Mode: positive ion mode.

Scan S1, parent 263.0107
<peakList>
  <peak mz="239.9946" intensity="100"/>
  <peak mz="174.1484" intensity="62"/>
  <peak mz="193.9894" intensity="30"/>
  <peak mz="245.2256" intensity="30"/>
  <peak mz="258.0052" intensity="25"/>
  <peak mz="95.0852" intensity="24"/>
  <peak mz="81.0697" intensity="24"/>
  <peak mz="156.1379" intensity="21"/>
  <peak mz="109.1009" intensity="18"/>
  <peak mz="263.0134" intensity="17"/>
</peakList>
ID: No annotation. It comes off at 34 s.

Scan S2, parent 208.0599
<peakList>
  <peak mz="162.0545" intensity="100" annotation="C9H8NO2+ loss of CH2O2"/>
  <peak mz="84.9595" intensity="21"/>
  <peak mz="190.0494" intensity="12" annotation="C10H8NO3+ loss of H2O"/>
  <peak mz="143.9965" intensity="10"/>
  <peak mz="120.0805" intensity="8" annotation="C8H10N+ loss of C2O4"/>
  <peak mz="124.0730" intensity="7"/>
  <peak mz="102.9700" intensity="6"/>
  <peak mz="148.0753" intensity="5"/>
  <peak mz="149.0230" intensity="5" annotation="C8H5O3+ loss of C2H5NO"/>
  <peak mz="148.0388" intensity="5" annotation="C8H6NO2+ loss of C2H4O2"/>
</peakList>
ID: Likely formula C10H9NO4 ([M+H]+, ion C10H10NO4+). It comes off at 54 s.
Ranked candidates for C10H9NO4 [M+H]+: 2-(6-hydroxy-2-oxo-1,3-dihydroindol-3-yl)acetic acid, O=C(O)CC1C(=O)Nc2cc(O)ccc21: 0.09 | 2-(7-hydroxy-2-oxo-1,3-dihydroindol-3-yl)acetic acid, O=C(O)CC1C(=O)Nc2c(O)cccc21: 0.06 | 2-(5-hydroxy-2-oxo-1,3-dihydroindol-3-yl)acetic acid, O=C(O)CC1C(=O)Nc2ccc(O)cc21 (in silico): 0.04 | 2-(5,6-dihydroxy-1H-indol-3-yl)acetic acid, O=C(O)Cc1c[nH]c2cc(O)c(O)cc12: 0.03 | none of these: 0.78

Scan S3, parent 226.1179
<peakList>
  <peak mz="208.1080" intensity="100" annotation="C10H14N3O2+ loss of H2O"/>
  <peak mz="226.1188" intensity="88" annotation="precursor"/>
  <peak mz="165.0879" intensity="59"/>
  <peak mz="163.0722" intensity="37"/>
  <peak mz="195.0983" intensity="25"/>
  <peak mz="167.0695" intensity="20" annotation="C9H11O3+ loss of CH5N3"/>
  <peak mz="110.0597" intensity="17" annotation="C6H8NO+"/>
  <peak mz="162.0067" intensity="16"/>
  <peak mz="140.0819" intensity="15" annotation="C6H10N3O+ loss of C4H6O2"/>
  <peak mz="161.9693" intensity="15"/>
</peakList>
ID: Tentative composition C10H16N3O3+. It comes off at 55 s.

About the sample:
Species: Alternaria
Instrument: Q Exactive
Sample: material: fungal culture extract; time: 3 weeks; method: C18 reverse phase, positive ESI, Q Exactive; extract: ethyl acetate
Data set: Chemical and Genetic Fungal Diversity
Keywords: LCMS, ALTERNARIA
